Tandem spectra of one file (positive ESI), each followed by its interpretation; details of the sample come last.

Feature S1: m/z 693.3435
m/z 173.1226 rel 144
m/z 187.1100 rel 294
m/z 215.0980 rel 630 id C4H15N4O6+
m/z 261.1611 rel 175
m/z 279.1337 rel 647
m/z 280.1376 rel 170
m/z 289.1206 rel 138
m/z 298.1392 rel 999 id C13H20N3O5+
m/z 316.1485 rel 287 id C13H22N3O6+
m/z 397.2132 rel 190 id C23H29N2O4+
Assignment: Likely formula C32H48N6O11 ([M+H]+, ion C32H49N6O11+). Likely class: Polypeptides. This scan alone may not settle the call. Estimated probability 0.90. RT = 3.9 min.
Structure candidates for C32H48N6O11 [M+H]+, most likely first: CC(C)C(NC(=O)C(N)CC(=O)O)C(=O)NC(C(=O)NC(C(=O)N1CCCC1C(=O)NC(Cc1ccc(O)cc1)C(=O)O)C(C)C)C(C)O (in silico) 18% | something else 82%

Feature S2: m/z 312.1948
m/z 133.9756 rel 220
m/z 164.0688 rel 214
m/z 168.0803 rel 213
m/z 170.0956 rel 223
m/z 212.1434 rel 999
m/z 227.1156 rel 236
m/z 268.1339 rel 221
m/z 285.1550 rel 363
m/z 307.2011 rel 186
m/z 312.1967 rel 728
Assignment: Best ion formula, uncertain: C20H26NO2+. This scan alone may not settle the call. Much of the strong signal is not assigned to this ion. RT = 5.4 min

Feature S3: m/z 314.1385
m/z 103.0565 rel 133
m/z 117.0341 rel 209 id C8H5O+
m/z 121.0653 rel 658 id C8H9O+
m/z 122.0695 rel 84
m/z 145.0284 rel 768 id C9H5O2+
m/z 146.0303 rel 132
m/z 149.0582 rel 89 id C9H9O2+
m/z 177.0544 rel 999 id C10H9O3+
m/z 178.0565 rel 87
m/z 312.1918 rel 79
Assignment: The ion is C18H20NO4+. Likely class: Phenols. This scan alone may not settle the call. Estimated probability 0.98. RT = 5.1 min

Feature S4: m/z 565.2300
m/z 161.1503 rel 36
m/z 180.1008 rel 193 id C10H14NO2+
m/z 294.1093 rel 999 id C16H17NNaO3+
m/z 295.1124 rel 146
m/z 296.1237 rel 58 id C16H19NNaO3+
m/z 305.1737 rel 44
m/z 312.1145 rel 42
m/z 359.0030 rel 32
m/z 421.1200 rel 34
m/z 429.2808 rel 47
Assignment: Best ion formula, uncertain: C32H34N2NaO6+. This scan alone may not settle the call. Estimated probability 0.86. RT = 6.9 min

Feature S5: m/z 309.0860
m/z 180.0836 rel 176
m/z 180.1034 rel 92
m/z 206.0842 rel 480 id C14H10N2+•
m/z 217.0760 rel 93 id C15H9N2+ (C2H4O4 lost)
m/z 234.0802 rel 99
m/z 235.0858 rel 131 id C15H11N2O+ (C2H2O3 lost)
m/z 236.0842 rel 90
m/z 263.0816 rel 999 id C16H11N2O2+ (CH2O2 lost)
m/z 264.0835 rel 200
m/z 291.0745 rel 91 id C17H11N2O3+ (H2O lost)
Assignment: Likely formula C17H12N2O4 ([M+H]+, ion C17H13N2O4+). Estimated probability 0.75. RT = 5.2 min.
Structure candidates for C17H12N2O4 [M+H]+, most likely first: Flazin, O=C(O)c1cc2c([nH]c3ccccc32)c(-c2ccc(CO)o2)n1 46% | Chaetominedione, O=c1[nH]c(O)c2cc3ccccc3nc2c1-c1ccc(CO)o1 8% | something else 46%

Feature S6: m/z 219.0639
m/z 115.0536 rel 716 id C9H7+
m/z 116.0571 rel 126
m/z 131.0506 rel 163
m/z 135.0442 rel 999 id C8H7O2+ (C4H4O2 lost)
m/z 136.0529 rel 166
m/z 143.0504 rel 284
m/z 154.9357 rel 125
m/z 155.0618 rel 122
m/z 171.0457 rel 303
m/z 201.0502 rel 198
Assignment: Tentatively Piperic Acid, O=C(O)C=CC=Cc1ccc2c(c1)OCO2 (C12H10O4, [M+H]+). Likely class: Benzodioxoles. Estimated probability 0.56. RT = 6.3 min.
Structure candidates for C12H10O4 [M+H]+, most likely first: Piperic Acid, O=C(O)C=CC=Cc1ccc2c(c1)OCO2 56% | something else 44%

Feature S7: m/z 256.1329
m/z 136.9276 rel 88
m/z 141.9761 rel 113
m/z 156.0800 rel 999 id C11H10N+
m/z 159.0048 rel 92
m/z 180.9355 rel 88
m/z 182.1240 rel 87
m/z 188.9337 rel 93
m/z 196.0764 rel 103 id C13H10NO+ (C3H8O lost)
m/z 197.1022 rel 108
m/z 198.0905 rel 88 id C13H12NO+ (C3H6O lost)
Assignment: Likely formula C16H17NO2 ([M+H]+, ion C16H18NO2+). Estimated probability 0.81. RT = 3.1 min.
Structure candidates for C16H17NO2 [M+H]+, most likely first: tert-butyl (NE)-N-(naphthalen-1-ylmethylidene)carbamate, CC(C)(C)OC(=O)N=Cc1cccc2ccccc12 32% | something else 68%

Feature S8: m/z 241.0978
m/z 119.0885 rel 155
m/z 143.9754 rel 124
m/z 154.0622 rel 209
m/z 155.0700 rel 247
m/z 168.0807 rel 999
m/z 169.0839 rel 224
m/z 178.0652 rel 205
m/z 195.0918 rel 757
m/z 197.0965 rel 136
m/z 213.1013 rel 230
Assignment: Best ion formula, uncertain: C14H13N2O2+. RT = 3.7 min

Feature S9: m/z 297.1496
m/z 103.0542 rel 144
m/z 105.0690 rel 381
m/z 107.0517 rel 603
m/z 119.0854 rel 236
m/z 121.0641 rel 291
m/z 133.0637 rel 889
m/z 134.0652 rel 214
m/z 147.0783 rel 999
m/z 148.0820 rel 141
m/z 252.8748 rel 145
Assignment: Best ion formula, uncertain: C19H21O3+. Much of the strong signal is not assigned to this ion. RT = 5.8 min

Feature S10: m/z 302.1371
m/z 110.9902 rel 74
m/z 117.0710 rel 90
m/z 133.1005 rel 71 id C10H13+
m/z 147.0806 rel 86 id C10H11O+
m/z 151.0370 rel 88
m/z 175.0389 rel 999 id C10H7O3+
m/z 176.0418 rel 104
m/z 199.1108 rel 76 id C14H15O+
m/z 217.0519 rel 194
m/z 259.1238 rel 72
Assignment: Best ion formula, uncertain: C17H20NO4+. Estimated probability 0.53. RT = 6.8 min

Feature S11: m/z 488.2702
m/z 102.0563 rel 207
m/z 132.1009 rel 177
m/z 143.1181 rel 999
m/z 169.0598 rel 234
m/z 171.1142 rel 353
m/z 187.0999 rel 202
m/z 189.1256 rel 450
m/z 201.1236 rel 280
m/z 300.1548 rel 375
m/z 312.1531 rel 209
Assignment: Low-mass fragments fit 143.1181 C7H15N2O+. No confident formula. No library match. RT = 3.1 min

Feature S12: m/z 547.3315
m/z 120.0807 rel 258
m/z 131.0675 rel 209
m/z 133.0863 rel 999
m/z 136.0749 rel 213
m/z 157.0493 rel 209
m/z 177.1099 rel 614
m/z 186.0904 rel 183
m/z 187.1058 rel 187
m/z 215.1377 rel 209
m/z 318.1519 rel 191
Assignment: Low-mass fragments fit 133.0863 C6H13O3+, 120.0807 C8H10N+. Possible markers: 133.0863 (polyethylene glycol unit), 120.0807 (phenylalanine immonium). No confident formula. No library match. RT = 4.0 min

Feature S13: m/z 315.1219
m/z 105.0701 rel 143 id C8H9+
m/z 107.0493 rel 310 id C7H7O+
m/z 123.0452 rel 510
m/z 133.0635 rel 999 id C9H9O+
m/z 145.0632 rel 379 id C10H9O+
m/z 149.0580 rel 202
m/z 165.0532 rel 231 id C9H9O3+
m/z 174.0710 rel 149
m/z 261.0886 rel 317 id C18H13O2+ (3 H2O lost)
m/z 279.1022 rel 123 id C18H15O3+ (2 H2O lost)
Assignment: Tentatively 4-Hydroxyenterolactone, O=C1OCC(Cc2cccc(O)c2)C1Cc1ccc(O)c(O)c1 or a related isomer (C18H18O5, [M+H]+). Likely class: Furanoid lignans. Estimated probability 0.51. RT = 5.0 min.
Structure candidates for C18H18O5 [M+H]+, most likely first: 5-Hydroxyenterolactone, O=C1OCC(Cc2cccc(O)c2)C1Cc1cc(O)cc(O)c1 24% | 4-Hydroxyenterolactone, O=C1OCC(Cc2cccc(O)c2)C1Cc1ccc(O)c(O)c1 10% | 4'-Hydroxyenterolactone, O=C1OCC(Cc2ccc(O)c(O)c2)C1Cc1cccc(O)c1 7% | 2-Hydroxyenterolactone, O=C1OCC(Cc2cccc(O)c2)C1Cc1cccc(O)c1O 7% | 6-Hydroxyenterolactone, O=C1OCC(Cc2cccc(O)c2)C1Cc1cc(O)ccc1O 6% | something else 46%

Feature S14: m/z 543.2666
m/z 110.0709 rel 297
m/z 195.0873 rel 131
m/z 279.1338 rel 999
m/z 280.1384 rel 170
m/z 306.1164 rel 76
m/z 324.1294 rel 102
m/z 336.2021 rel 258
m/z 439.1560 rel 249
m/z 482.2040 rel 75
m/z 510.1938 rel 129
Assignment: Candidate ion formulas, none certain: C27H40N2NaO8+, score 0.09. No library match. RT = 3.4 min

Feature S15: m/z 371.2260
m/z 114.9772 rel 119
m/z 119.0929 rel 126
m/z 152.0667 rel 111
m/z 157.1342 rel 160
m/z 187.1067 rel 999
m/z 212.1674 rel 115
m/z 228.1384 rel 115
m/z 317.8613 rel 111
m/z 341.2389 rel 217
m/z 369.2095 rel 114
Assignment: Low-mass fragments fit 157.1342 C8H17N2O+. No confident formula. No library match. RT = 1.2 min

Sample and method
Organism or sample type: Homo sapiens
Instrument: maXis
Study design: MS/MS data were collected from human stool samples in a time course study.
Method: maXis instrument, MS/MS
Material: stool
Project: Human Stool Study from Human Stool
Accession: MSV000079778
